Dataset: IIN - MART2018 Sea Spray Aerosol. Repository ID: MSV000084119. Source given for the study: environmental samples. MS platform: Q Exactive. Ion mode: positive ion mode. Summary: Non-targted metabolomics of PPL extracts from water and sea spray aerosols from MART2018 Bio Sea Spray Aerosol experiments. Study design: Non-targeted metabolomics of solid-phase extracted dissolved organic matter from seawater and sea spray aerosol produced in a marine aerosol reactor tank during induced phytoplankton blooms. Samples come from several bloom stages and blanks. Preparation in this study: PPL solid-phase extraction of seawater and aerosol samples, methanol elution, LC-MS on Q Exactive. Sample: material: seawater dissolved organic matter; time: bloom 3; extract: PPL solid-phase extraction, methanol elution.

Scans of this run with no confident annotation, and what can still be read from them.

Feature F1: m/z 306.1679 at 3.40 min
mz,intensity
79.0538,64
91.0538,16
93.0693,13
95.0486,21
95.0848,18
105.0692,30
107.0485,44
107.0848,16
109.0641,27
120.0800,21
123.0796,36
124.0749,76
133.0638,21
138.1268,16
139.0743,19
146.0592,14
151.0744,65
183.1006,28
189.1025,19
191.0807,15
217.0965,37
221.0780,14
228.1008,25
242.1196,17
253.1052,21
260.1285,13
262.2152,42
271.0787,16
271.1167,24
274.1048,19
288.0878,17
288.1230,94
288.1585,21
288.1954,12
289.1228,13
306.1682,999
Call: Tentative composition C17H24NO4+.
Peak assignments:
- 79.0538 = C6H7+
- 91.0538 = C7H7+
- 93.0693 = C7H9+
- 95.0486 = C6H7O+
- 95.0848 = C7H11+
- 105.0692 = C8H9+
- 107.0485 = C7H7O+ (C10H17NO3 lost)
- 107.0848 = C8H11+ (C9H13NO4 lost)
- 109.0641 = C7H9O+ (C10H15NO3 lost)
- 120.0800 = C8H10N+ (C9H14O4 lost)
- 123.0796 = C8H11O+ (C9H13NO3 lost)
- 124.0749 = C7H10NO+ (C10H14O3 lost)
- 133.0638 = C9H9O+ (C8H15NO3 lost)
- 138.1268 = C9H16N+ (C8H8O4 lost)
- 139.0743 = C8H11O2+ (C9H13NO2 lost)
- 146.0592 = C9H8NO+ (C8H16O3 lost)
- 151.0744 = C9H11O2+ (C8H13NO2 lost)
- 183.1006 = C10H15O3+ (C7H9NO lost)
- 228.1008 = C14H14NO2+ (C3H10O2 lost)
- 288.1585 = C17H22NO3+ (H2O lost)
- 306.1682 = C17H24NO4+ (precursor)

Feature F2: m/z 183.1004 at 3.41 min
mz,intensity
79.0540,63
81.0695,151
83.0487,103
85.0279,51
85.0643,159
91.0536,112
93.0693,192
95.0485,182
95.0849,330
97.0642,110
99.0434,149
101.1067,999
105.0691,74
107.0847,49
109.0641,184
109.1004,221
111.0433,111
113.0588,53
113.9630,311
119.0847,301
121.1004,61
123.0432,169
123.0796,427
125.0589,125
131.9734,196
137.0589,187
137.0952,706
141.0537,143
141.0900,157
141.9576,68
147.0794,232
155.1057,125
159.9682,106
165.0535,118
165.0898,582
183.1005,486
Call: The ion is C10H15O3+.
Peak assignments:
- 79.0540 = C6H7+ (C4H8O3 lost)
- 81.0695 = C6H9+ (C4H6O3 lost)
- 83.0487 = C5H7O+ (C5H8O2 lost)
- 85.0279 = C4H5O2+ (C6H10O lost)
- 85.0643 = C5H9O+ (C5H6O2 lost)
- 91.0536 = C7H7+ (C3H8O3 lost)
- 93.0693 = C7H9+ (C3H6O3 lost)
- 95.0485 = C6H7O+ (C4H8O2 lost)
- 95.0849 = C7H11+ (C3H4O3 lost)
- 97.0642 = C6H9O+ (C4H6O2 lost)
- 99.0434 = C5H7O2+ (C5H8O lost)
- 105.0691 = C8H9+ (C2H6O3 lost)
- 107.0847 = C8H11+ (C2H4O3 lost)
- 109.0641 = C7H9O+ (C3H6O2 lost)
- 109.1004 = C8H13+ (C2H2O3 lost)
- 111.0433 = C6H7O2+ (C4H8O lost)
- 113.0588 = C6H9O2+ (C4H6O lost)
- 119.0847 = C9H11+ (CH2O2 + H2O lost)
- 121.1004 = C9H13+ (CH2O3 lost)
- 123.0432 = C7H7O2+ (C3H8O lost)
- 123.0796 = C8H11O+ (C2H4O2 lost)
- 125.0589 = C7H9O2+ (C3H6O lost)
- 137.0589 = C8H9O2+ (C2H6O lost)
- 137.0952 = C9H13O+ (CH2O2 lost)
- 141.0537 = C7H9O3+ (C3H6 lost)
- 141.0900 = C8H13O2+ (C2H2O lost)
- 147.0794 = C10H11O+ (2 H2O lost)
- 155.1057 = C9H15O2+ (CO lost)
- 165.0898 = C10H13O2+ (H2O lost)
- 183.1005 = C10H15O3+ (precursor)

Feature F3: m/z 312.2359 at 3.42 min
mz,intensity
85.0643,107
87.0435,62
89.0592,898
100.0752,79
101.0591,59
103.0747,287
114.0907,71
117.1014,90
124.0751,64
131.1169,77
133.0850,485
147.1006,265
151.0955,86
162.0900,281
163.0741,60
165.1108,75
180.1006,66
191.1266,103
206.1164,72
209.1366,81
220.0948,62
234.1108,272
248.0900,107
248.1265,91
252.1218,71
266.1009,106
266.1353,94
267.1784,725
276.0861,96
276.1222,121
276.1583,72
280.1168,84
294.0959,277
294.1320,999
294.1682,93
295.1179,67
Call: Tentative composition C14H34NO6+. The call may need more than this one scan.
Peak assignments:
- 85.0643 = C5H9O+
- 87.0435 = C4H7O2+
- 89.0592 = C4H9O2+
- 101.0591 = C5H9O2+
- 103.0747 = C5H11O2+
- 133.0850 = C6H13O3+ (C8H21NO3 lost)
- 147.1006 = C7H15O3+ (C7H19NO3 lost)
- 151.0955 = C6H15O4+ (C8H19NO2 lost)
- 165.1108 = C7H17O4+ (C7H17NO2 lost)
- 209.1366 = C9H21O5+ (C5H13NO lost)
- 267.1784 = C12H27O6+ (C2H7N lost)

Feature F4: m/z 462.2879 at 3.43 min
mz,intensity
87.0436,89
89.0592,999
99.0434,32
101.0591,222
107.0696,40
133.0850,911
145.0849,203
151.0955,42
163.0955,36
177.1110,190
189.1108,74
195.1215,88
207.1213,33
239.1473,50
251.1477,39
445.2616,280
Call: [M+NH4]+ of C19H40O11; a weak lead is OCCOCCOCCOCCOCCOCCOCCOCCOCCOCO or something close to it.
Possible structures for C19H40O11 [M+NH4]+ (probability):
- 0.08 OCCOCCOCCOCCOCCOCCOCCOCCOCC(O)CO (in silico)
- 0.03 OCCOCCOCCOCCOCCOCCOCCOCCOCCOCO
- 0.89 other
Peak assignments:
- 87.0436 = C4H7O2+
- 89.0592 = C4H9O2+
- 101.0591 = C5H9O2+
- 133.0850 = C6H13O3+
- 145.0849 = C7H13O3+
- 151.0955 = C6H15O4+
- 177.1110 = C8H17O4+
- 189.1108 = C9H17O4+
- 195.1215 = C8H19O5+
- 239.1473 = C10H23O6+
- 445.2616 = C19H41O11+ (NH3 lost)

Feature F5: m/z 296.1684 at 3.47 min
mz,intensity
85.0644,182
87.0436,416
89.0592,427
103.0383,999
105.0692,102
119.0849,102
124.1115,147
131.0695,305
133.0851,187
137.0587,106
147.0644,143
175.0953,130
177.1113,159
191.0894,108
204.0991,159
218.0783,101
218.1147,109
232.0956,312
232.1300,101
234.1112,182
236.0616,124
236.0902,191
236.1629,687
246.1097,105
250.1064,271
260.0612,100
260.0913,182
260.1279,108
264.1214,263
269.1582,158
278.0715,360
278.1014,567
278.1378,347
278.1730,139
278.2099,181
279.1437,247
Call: Tentative composition C12H26NO7+.

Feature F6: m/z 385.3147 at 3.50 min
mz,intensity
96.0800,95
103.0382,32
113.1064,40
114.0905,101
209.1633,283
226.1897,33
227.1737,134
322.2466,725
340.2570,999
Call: Precursor loses C2H7N to 340.2570. Tentative formulas, best first: C20H41N4O3+ 0.82. If right, neutral C20H40N4O3, [M+H]+. Assuming C20H41N4O3+: fragments: 340.2570 C18H34N3O3+, 322.2466 C18H32N3O2+, 227.1737 C12H23N2O2+, 209.1633 C12H21N2O+, 114.0905 C6H12NO+, 113.1064 C6H13N2+, 96.0800 C6H10N+. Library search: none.

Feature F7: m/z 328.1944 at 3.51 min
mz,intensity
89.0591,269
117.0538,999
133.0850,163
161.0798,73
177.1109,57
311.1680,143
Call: [M+NH4]+ of C13H26O8, probably COC(=O)COCCOCCOCCOCCOCCO. Likely class: Carboxylic acids and derivatives.
Possible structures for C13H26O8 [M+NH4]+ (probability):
- 0.73 COC(=O)COCCOCCOCCOCCOCCO
- 0.27 other
Peak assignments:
- 89.0591 = C4H9O2+ (piece *CCOCCO)
- 117.0538 = C5H9O3+
- 133.0850 = C6H13O3+ (piece *CCOCCOCCO)
- 161.0798 = C7H13O4+ (C6H17NO4 lost)
- 177.1109 = C8H17O4+ (piece *CCOCCOCCOCCO)
- 311.1680 = C13H27O8+ (NH3 lost)

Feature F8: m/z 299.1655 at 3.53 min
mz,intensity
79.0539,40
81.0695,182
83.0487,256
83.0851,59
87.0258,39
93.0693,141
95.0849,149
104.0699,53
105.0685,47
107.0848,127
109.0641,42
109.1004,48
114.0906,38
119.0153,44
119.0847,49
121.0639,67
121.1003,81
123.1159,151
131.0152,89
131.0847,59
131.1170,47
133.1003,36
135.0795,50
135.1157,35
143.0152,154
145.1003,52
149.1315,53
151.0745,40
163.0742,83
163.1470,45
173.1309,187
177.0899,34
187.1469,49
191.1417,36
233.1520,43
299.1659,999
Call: Tentative composition C16H27O3S+.
Peak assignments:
- 79.0539 = C6H7+
- 81.0695 = C6H9+
- 83.0487 = C5H7O+
- 83.0851 = C6H11+
- 87.0258 = C4H7S+
- 93.0693 = C7H9+
- 95.0849 = C7H11+
- 105.0685 = C8H9+ (C8H18O3S lost)
- 107.0848 = C8H11+ (C8H16O3S lost)
- 109.0641 = C7H9O+ (C9H18O2S lost)
- 109.1004 = C8H13+ (C8H14O3S lost)
- 119.0153 = C4H7O2S+ (C12H20O lost)
- 119.0847 = C9H11+ (C7H16O3S lost)
- 121.0639 = C8H9O+ (C8H18O2S lost)
- 121.1003 = C9H13+ (C7H14O3S lost)
- 123.1159 = C9H15+ (C7H12O3S lost)
- 131.0152 = C5H7O2S+ (C11H20O lost)
- 131.0847 = C10H11+ (C6H16O3S lost)
- 133.1003 = C10H13+ (C6H14O3S lost)
- 135.0795 = C9H11O+ (C7H16O2S lost)
- 135.1157 = C10H15+ (C6H12O3S lost)
- 143.0152 = C6H7O2S+ (C10H20O lost)
- 145.1003 = C11H13+ (C5H14O3S lost)
- 149.1315 = C11H17+ (C5H10O3S lost)
- 151.0745 = C9H11O2+ (C7H16OS lost)
- 163.0742 = C10H11O2+ (C6H16OS lost)
- 163.1470 = C12H19+ (C4H8O3S lost)
- 173.1309 = C13H17+ (C3H10O3S lost)
- 177.0899 = C11H13O2+ (C5H14OS lost)
- 187.1469 = C14H19+ (C2H8O3S lost)
- 191.1417 = C13H19O+ (C3H8O2S lost)
- 233.1520 = C15H21O2+ (CH6OS lost)
- 299.1659 = C16H27O3S+ (precursor)

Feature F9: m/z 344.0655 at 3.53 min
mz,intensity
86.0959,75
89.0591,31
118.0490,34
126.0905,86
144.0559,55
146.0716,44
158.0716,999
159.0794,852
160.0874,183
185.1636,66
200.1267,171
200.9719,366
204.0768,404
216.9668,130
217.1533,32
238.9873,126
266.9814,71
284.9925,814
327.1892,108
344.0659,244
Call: Probably not a sample metabolite as such: calcium adduct ion, CaC9H22NO8S+.

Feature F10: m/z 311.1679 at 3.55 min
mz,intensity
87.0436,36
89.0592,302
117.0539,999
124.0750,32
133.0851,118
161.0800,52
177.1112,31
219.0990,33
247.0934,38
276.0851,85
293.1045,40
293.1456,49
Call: [M+H]+ of C13H26O8; a weak lead is COC(=O)COCCOCCOCCOCCOCCO or something close to it.
Possible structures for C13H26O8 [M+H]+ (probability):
- 0.21 COC(=O)COCCOCCOCCOCCOCCO
- 0.79 other
Peak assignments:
- 89.0592 = C4H9O2+
- 117.0539 = C5H9O3+ (C8H18O5 lost)
- 133.0851 = C6H13O3+ (C7H14O5 lost)
- 161.0800 = C7H13O4+ (C6H14O4 lost)

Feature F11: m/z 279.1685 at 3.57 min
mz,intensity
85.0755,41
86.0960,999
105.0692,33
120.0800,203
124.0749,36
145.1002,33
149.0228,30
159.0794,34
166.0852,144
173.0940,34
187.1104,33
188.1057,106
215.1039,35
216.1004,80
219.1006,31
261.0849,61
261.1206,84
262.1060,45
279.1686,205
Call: [M+H]+ of C15H22N2O3; a weak lead is H-Leu-Phe-OH, CC(C)CC(N)C(=O)NC(Cc1ccccc1)C(=O)O or something close to it. Likely class: Carboxylic acids and derivatives.
Possible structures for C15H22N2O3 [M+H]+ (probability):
- 0.26 H-Leu-Phe-OH, CC(C)CC(N)C(=O)NC(Cc1ccccc1)C(=O)O
- 0.07 H-Ile-Phe, CCC(C)C(N)C(=O)NC(Cc1ccccc1)C(=O)O
- 0.67 other
Peak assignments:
- 85.0755 = C4H9N2+ (C11H14O3 lost)
- 86.0960 = C5H12N+ (C10H11NO3 lost)
- 120.0800 = C8H10N+ (C7H13NO3 lost)
- 166.0852 = C9H12NO2+ (C6H11NO lost)
- 188.1057 = C12H14NO+ (C3H9NO2 lost)
- 216.1004 = C13H14NO2+ (C2H9NO lost)
- 279.1686 = C15H23N2O3+ (precursor)

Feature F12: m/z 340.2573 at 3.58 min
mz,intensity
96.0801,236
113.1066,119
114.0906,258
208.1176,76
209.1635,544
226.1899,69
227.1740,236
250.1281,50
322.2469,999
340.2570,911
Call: [M+H]+ of C18H33N3O3, probably O=C1CCCCCNC(=O)CCCCCNC(=O)CCCCCN1. Likely class: Lactams.
Possible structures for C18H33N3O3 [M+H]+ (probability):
- 0.75 O=C1CCCCCNC(=O)CCCCCNC(=O)CCCCCN1
- 0.25 other
Peak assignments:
- 96.0801 = C6H10N+
- 113.1066 = C6H13N2+
- 114.0906 = C6H12NO+
- 209.1635 = C12H21N2O+ (C6H13NO2 lost)
- 226.1899 = C12H24N3O+ (C6H10O2 lost)
- 227.1740 = C12H23N2O2+ (C6H11NO lost)
- 322.2469 = C18H32N3O2+ (H2O lost)
- 340.2570 = C18H34N3O3+ (precursor)

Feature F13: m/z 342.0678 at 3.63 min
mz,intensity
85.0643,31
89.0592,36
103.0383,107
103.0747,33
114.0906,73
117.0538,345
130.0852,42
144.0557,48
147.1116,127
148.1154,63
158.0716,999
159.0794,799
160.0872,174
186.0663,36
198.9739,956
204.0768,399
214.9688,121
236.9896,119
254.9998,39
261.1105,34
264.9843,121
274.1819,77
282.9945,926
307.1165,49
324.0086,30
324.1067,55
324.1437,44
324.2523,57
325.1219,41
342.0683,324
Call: Tentative composition C15H21BrNO3+.
Peak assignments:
- 103.0383 = C4H7O3+
- 114.0906 = C6H12NO+
- 117.0538 = C5H9O3+
- 130.0852 = C6H12NO2+
- 158.0716 = C11H10O+•
- 159.0794 = C11H11O+ (C4H10BrNO2 lost)
- 160.0872 = C11H12O+•
- 198.9739 = C8H8BrO+ (C7H13NO2 lost)
- 204.0768 = C12H12O3+•
- 214.9688 = C8H8BrO2+ (C7H13NO lost)
- 236.9896 = C11H10BrO+ (C4H11NO2 lost)
- 264.9843 = C12H10BrO2+ (C3H11NO lost)
- 282.9945 = C12H12BrO3+ (C3H9N lost)
- 342.0683 = C15H21BrNO3+ (precursor)

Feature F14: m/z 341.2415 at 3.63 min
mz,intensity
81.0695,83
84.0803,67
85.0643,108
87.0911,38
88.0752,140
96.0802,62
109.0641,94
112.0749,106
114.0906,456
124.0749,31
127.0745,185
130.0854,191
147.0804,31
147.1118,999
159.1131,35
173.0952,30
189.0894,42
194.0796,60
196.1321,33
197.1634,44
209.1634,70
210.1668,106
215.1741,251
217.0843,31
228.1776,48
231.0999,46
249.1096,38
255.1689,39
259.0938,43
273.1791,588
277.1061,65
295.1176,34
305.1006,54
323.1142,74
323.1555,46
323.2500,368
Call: Likely formula C18H32N2O4 ([M+H]+, ion C18H33N2O4+).
Peak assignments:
- 81.0695 = C6H9+
- 84.0803 = C5H10N+
- 85.0643 = C5H9O+
- 88.0752 = C4H10NO+
- 96.0802 = C6H10N+
- 109.0641 = C7H9O+
- 112.0749 = C6H10NO+
- 114.0906 = C6H12NO+
- 127.0745 = C7H11O2+
- 130.0854 = C6H12NO2+
- 147.1118 = C6H15N2O2+ (C12H18O2 lost)
- 197.1634 = C11H21N2O+ (C7H12O3 lost)
- 209.1634 = C12H21N2O+ (C6H12O3 lost)
- 215.1741 = C11H23N2O2+ (C7H10O2 lost)
- 273.1791 = C13H25N2O4+ (C5H8 lost)

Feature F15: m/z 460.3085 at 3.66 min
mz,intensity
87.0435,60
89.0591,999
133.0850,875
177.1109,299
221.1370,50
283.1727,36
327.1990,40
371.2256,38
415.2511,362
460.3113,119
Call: [M+NH4]+ of C20H42O10; best candidate, uncertain: PEG-10EO, CCOCCOCCOCCOCCOCCOCCOCCOCCOCCO. Likely class: Organooxygen compounds.
Possible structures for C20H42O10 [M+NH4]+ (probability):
- 0.55 PEG-10EO, CCOCCOCCOCCOCCOCCOCCOCCOCCOCCO
- 0.45 other
Peak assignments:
- 87.0435 = C4H7O2+
- 89.0591 = C4H9O2+
- 133.0850 = C6H13O3+
- 177.1109 = C8H17O4+
- 221.1370 = C10H21O5+
- 415.2511 = C18H39O10+ (C2H7N lost)
- 460.3113 = C20H46NO10+ (precursor)

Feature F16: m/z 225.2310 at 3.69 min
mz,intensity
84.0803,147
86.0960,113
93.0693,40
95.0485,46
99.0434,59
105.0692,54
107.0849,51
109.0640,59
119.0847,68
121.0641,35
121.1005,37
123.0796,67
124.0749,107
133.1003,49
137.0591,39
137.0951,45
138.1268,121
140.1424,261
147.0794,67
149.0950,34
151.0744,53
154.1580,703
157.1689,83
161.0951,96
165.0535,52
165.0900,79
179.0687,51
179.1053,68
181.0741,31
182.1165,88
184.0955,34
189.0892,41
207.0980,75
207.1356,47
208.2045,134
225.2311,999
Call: Likely formula C14H28N2 ([M+H]+, ion C14H29N2+).
Peak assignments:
- 84.0803 = C5H10N+ (C9H19N lost)
- 86.0960 = C5H12N+ (C9H17N lost)
- 93.0693 = C7H9+ (C7H20N2 lost)
- 105.0692 = C8H9+ (C6H20N2 lost)
- 107.0849 = C8H11+ (C6H18N2 lost)
- 119.0847 = C9H11+ (C5H18N2 lost)
- 121.1005 = C9H13+ (C5H16N2 lost)
- 138.1268 = C9H16N+ (C5H13N lost)
- 140.1424 = C9H18N+ (C5H11N lost)
- 154.1580 = C10H20N+ (C4H9N lost)
- 157.1689 = C9H21N2+ (C5H8 lost)
- 208.2045 = C14H26N+ (NH3 lost)
- 225.2311 = C14H29N2+ (precursor)
